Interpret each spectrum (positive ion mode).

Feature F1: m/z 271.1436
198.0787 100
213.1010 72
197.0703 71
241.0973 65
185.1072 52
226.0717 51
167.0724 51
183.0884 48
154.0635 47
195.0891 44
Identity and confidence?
Tentative composition C16H19N2O2+. Retention time: 2.0 min.
Annotated peaks: m/z 241.0973 C14H13N2O2+ loss of C2H6; m/z 213.1010 C13H13N2O+ loss of C3H6O; m/z 198.0787 C12H10N2O+•; m/z 197.0703 C12H9N2O+ loss of C4H10O; m/z 185.1072 C12H13N2+ loss of C4H6O2; m/z 167.0724 C12H9N+•; m/z 154.0635 C11H8N+ loss of C5H11NO2

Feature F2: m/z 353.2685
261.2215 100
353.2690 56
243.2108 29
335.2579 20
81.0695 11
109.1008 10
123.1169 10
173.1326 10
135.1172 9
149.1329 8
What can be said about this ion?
A weak lead: MG 18:3, C21H36O4, [M+H]+. Retention time: 2.0 min.
Annotated peaks: m/z 353.2690 C21H37O4+ (precursor); m/z 335.2579 C21H35O3+ loss of H2O; m/z 261.2215 C18H29O+ loss of C3H8O3; m/z 243.2108 C18H27+ loss of C3H10O4; m/z 173.1326 C13H17+ loss of C8H20O4; m/z 149.1329 C11H17+; m/z 135.1172 C10H15+; m/z 123.1169 C9H15+; m/z 109.1008 C8H13+; m/z 81.0695 C6H9+

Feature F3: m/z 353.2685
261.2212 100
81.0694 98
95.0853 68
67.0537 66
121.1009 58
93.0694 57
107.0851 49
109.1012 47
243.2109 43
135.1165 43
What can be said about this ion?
A weak lead: MG 18:3, C21H36O4, [M+H]+. Retention time: 2.0 min.
Annotated peaks: m/z 261.2212 C18H29O+ loss of C3H8O3; m/z 243.2109 C18H27+ loss of C3H10O4; m/z 135.1165 C10H15+; m/z 121.1009 C9H13+; m/z 109.1012 C8H13+; m/z 107.0851 C8H11+; m/z 95.0853 C7H11+; m/z 93.0694 C7H9+; m/z 81.0694 C6H9+; m/z 67.0537 C5H7+

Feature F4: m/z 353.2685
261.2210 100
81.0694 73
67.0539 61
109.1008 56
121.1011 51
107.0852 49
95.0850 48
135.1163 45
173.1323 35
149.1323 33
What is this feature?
A weak lead: MG 18:3, C21H36O4, [M+H]+. Retention time: 2.0 min.
Annotated peaks: m/z 261.2210 C18H29O+ loss of C3H8O3; m/z 173.1323 C13H17+ loss of C8H20O4; m/z 149.1323 C11H17+; m/z 135.1163 C10H15+; m/z 121.1011 C9H13+; m/z 109.1008 C8H13+; m/z 107.0852 C8H11+; m/z 95.0850 C7H11+; m/z 81.0694 C6H9+; m/z 67.0539 C5H7+

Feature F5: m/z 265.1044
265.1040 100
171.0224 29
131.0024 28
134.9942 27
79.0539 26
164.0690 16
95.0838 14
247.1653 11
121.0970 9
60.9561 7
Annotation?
Tentative composition C12H18NaO5+. A better scan would help confirm this. Retention time: 2.0 min.

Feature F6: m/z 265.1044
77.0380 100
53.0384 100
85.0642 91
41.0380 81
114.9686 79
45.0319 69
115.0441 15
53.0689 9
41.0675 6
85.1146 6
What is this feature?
Tentative composition C12H18NaO5+. A better scan would help confirm this. Retention time: 2.1 min.
Annotated peaks: m/z 85.0642 C5H9O+ loss of C7H9NaO4; m/z 77.0380 C6H5+ loss of C6H13NaO5; m/z 53.0384 C4H5+; m/z 41.0380 C3H5+

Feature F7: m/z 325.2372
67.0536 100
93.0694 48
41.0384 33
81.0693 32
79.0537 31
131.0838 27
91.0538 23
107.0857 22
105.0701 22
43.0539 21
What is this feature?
Ion C19H33O4+, likely [M+H]+ of C19H32O4; structure open. Retention time: 2.1 min.
Annotated peaks: m/z 107.0857 C8H11+; m/z 105.0701 C8H9+; m/z 93.0694 C7H9+; m/z 91.0538 C7H7+; m/z 81.0693 C6H9+; m/z 79.0537 C6H7+; m/z 67.0536 C5H7+; m/z 43.0539 C3H7+; m/z 41.0384 C3H5+

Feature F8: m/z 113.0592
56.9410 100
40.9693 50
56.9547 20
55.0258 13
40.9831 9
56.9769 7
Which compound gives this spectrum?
Tentative composition C6H9O2+. Some main peaks are unassigned, so the spectrum may be mixed. Retention time: 2.1 min.

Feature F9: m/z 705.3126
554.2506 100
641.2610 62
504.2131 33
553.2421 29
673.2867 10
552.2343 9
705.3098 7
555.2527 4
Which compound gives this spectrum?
Tentative formulas, best first: C38H49N4O5S2+ (score 0.21, explains 98%). Precursor loses CH4O to 673.2867. Retention time: 2.1 min.

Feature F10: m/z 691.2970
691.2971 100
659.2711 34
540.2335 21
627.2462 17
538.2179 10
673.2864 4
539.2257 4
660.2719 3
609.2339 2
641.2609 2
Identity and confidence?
Ion C36H43N4O10+, likely [M+H]+ of C36H42N4O10; structure open. Class: Tetrapyrroles and derivatives. Retention time: 2.1 min.
Ranked candidates for C36H42N4O10 [M+H]+: COC(=O)CCC1C(=C2c3[nH]c(Cc4[nH]c(C=O)c(C)c4CCO)c(C)c3C(=O)C2C(=O)OC)N=C(C=C2NC(=O)C(C(O)CO)=C2C)C1C (in silico): 0.17; not listed: 0.83
Annotated peaks: m/z 691.2971 C36H43N4O10+ (precursor); m/z 673.2864 C36H41N4O9+ loss of H2O; m/z 659.2711 C35H39N4O9+ loss of CH4O; m/z 641.2609 C35H37N4O8+ loss of CH6O2; m/z 627.2462 C34H35N4O8+ loss of C2H8O2; m/z 609.2339 C34H33N4O7+ loss of C2H10O3

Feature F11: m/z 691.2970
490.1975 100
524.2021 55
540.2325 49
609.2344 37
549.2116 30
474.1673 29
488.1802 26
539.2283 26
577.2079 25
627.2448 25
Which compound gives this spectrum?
Ion C36H43N4O10+, likely [M+H]+ of C36H42N4O10; structure open. A better scan would help confirm this. Retention time: 2.1 min.
Ranked candidates for C36H42N4O10 [M+H]+: COC(=O)CCC1C(=C2c3[nH]c(Cc4[nH]c(C=O)c(C)c4CCO)c(C)c3C(=O)C2C(=O)OC)N=C(C=C2NC(=O)C(C(O)CO)=C2C)C1C (in silico): 0.12; not listed: 0.88
Annotated peaks: m/z 627.2448 C34H35N4O8+ loss of C2H8O2; m/z 609.2344 C34H33N4O7+ loss of C2H10O3; m/z 549.2116 C31H33O9+ loss of C5H10N4O; m/z 540.2325 C28H34N3O8+ loss of C8H9NO2; m/z 490.1975 C27H28N3O6+; m/z 488.1802 C27H26N3O6+; m/z 474.1673 C26H24N3O6+

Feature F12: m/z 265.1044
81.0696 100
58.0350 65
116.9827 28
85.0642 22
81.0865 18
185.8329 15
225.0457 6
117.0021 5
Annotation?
Tentative composition C12H18NaO5+. A better scan would help confirm this. Retention time: 2.1 min.
Annotated peaks: m/z 116.9827 C3HO5+ loss of C9H17Na; m/z 85.0642 C5H9O+ loss of C7H9NaO4; m/z 81.0696 C6H9+ loss of C6H9NaO5

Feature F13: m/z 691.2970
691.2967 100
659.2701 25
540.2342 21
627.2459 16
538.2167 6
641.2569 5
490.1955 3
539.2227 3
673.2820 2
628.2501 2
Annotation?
Ion C36H43N4O10+, likely [M+H]+ of C36H42N4O10; structure open. Class: Tetrapyrroles and derivatives. Retention time: 2.1 min.
Ranked candidates for C36H42N4O10 [M+H]+: COC(=O)CCC1C(=C2c3[nH]c(Cc4[nH]c(C=O)c(C)c4CCO)c(C)c3C(=O)C2C(=O)OC)N=C(C=C2NC(=O)C(C(O)CO)=C2C)C1C (in silico): 0.17; not listed: 0.83
Annotated peaks: m/z 691.2967 C36H43N4O10+ (precursor); m/z 673.2820 C36H41N4O9+ loss of H2O; m/z 659.2701 C35H39N4O9+ loss of CH4O; m/z 641.2569 C35H37N4O8+ loss of CH6O2; m/z 627.2459 C34H35N4O8+ loss of C2H8O2; m/z 538.2167 C28H32N3O8+ loss of C8H11NO2; m/z 490.1955 C27H28N3O6+

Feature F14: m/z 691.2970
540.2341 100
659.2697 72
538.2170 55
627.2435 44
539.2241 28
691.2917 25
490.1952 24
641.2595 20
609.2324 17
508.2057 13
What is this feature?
Ion C36H43N4O10+, likely [M+H]+ of C36H42N4O10; structure open. Class: Tetrapyrroles and derivatives. Retention time: 2.1 min.
Ranked candidates for C36H42N4O10 [M+H]+: COC(=O)CCC1C(=C2c3[nH]c(Cc4[nH]c(C=O)c(C)c4CCO)c(C)c3C(=O)C2C(=O)OC)N=C(C=C2NC(=O)C(C(O)CO)=C2C)C1C (in silico): 0.17; not listed: 0.83
Annotated peaks: m/z 691.2917 C36H43N4O10+ (precursor); m/z 659.2697 C35H39N4O9+ loss of CH4O; m/z 641.2595 C35H37N4O8+ loss of CH6O2; m/z 627.2435 C34H35N4O8+ loss of C2H8O2; m/z 609.2324 C34H33N4O7+ loss of C2H10O3; m/z 508.2057 C27H30N3O7+ loss of C9H13NO3; m/z 490.1952 C27H28N3O6+

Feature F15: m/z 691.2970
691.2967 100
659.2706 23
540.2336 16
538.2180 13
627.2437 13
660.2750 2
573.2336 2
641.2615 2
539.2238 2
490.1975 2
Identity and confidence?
Ion C36H43N4O10+, likely [M+H]+ of C36H42N4O10; structure open. Class: Tetrapyrroles and derivatives. Retention time: 2.1 min.
Ranked candidates for C36H42N4O10 [M+H]+: COC(=O)CCC1C(=C2c3[nH]c(Cc4[nH]c(C=O)c(C)c4CCO)c(C)c3C(=O)C2C(=O)OC)N=C(C=C2NC(=O)C(C(O)CO)=C2C)C1C (in silico): 0.17; not listed: 0.83
Annotated peaks: m/z 691.2967 C36H43N4O10+ (precursor); m/z 659.2706 C35H39N4O9+ loss of CH4O; m/z 641.2615 C35H37N4O8+ loss of CH6O2; m/z 627.2437 C34H35N4O8+ loss of C2H8O2; m/z 573.2336 C31H33N4O7+ loss of C5H10O3; m/z 490.1975 C27H28N3O6+

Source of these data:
Sample origin: Thapsia garganica
Preparation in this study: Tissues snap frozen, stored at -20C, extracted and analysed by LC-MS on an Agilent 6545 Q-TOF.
Project: Thapsia Chemical Defense
